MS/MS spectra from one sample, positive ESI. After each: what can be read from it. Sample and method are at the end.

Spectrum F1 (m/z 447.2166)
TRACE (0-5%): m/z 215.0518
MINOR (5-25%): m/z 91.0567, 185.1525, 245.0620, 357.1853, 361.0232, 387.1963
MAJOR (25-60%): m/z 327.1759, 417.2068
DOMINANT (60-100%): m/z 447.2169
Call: Tentative composition C19H36NaO10+. Another ion of the same compound would help confirm this. Estimated probability 0.65. Retention 10.9 min.
Annotated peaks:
- m/z 185.1525 C11H21O2+
- m/z 215.0518 C7H12NaO6+
- m/z 245.0620 C8H14NaO7+
- m/z 327.1759 C15H28NaO6+
- m/z 357.1853 C16H30NaO7+ loss of C3H6O3
- m/z 387.1963 C17H32NaO8+ loss of C2H4O2
- m/z 417.2068 C18H34NaO9+ loss of CH2O
- m/z 447.2169 C19H36NaO10+ (precursor)

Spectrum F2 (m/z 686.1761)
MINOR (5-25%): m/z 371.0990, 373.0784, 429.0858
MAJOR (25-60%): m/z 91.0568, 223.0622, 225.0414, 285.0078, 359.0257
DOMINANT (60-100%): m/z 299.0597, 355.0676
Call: Reads as siloxane background ion. Estimated probability 0.95. Retention 11.0 min.

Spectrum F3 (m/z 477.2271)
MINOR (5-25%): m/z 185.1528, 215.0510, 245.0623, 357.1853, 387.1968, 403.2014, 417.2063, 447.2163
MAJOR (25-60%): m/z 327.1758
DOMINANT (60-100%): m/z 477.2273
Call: Tentative composition C20H38NaO11+. Estimated probability 0.66. Retention 11.1 min.
Annotated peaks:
- m/z 185.1528 C11H21O2+
- m/z 215.0510 C7H12NaO6+
- m/z 245.0623 C8H14NaO7+
- m/z 327.1758 C15H28NaO6+
- m/z 357.1853 C16H30NaO7+
- m/z 387.1968 C17H32NaO8+ loss of C3H6O3
- m/z 417.2063 C18H34NaO9+ loss of C2H4O2
- m/z 447.2163 C19H36NaO10+ loss of CH2O
- m/z 477.2273 C20H38NaO11+ (precursor)

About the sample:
Instrument: Q Exactive
Run type: blank
Project: IIN - MART2018 Sea Spray Aerosol
Tags: Aerosol, DOM, Sea Spray Aerosol, Non-targted metabolomics
Accession: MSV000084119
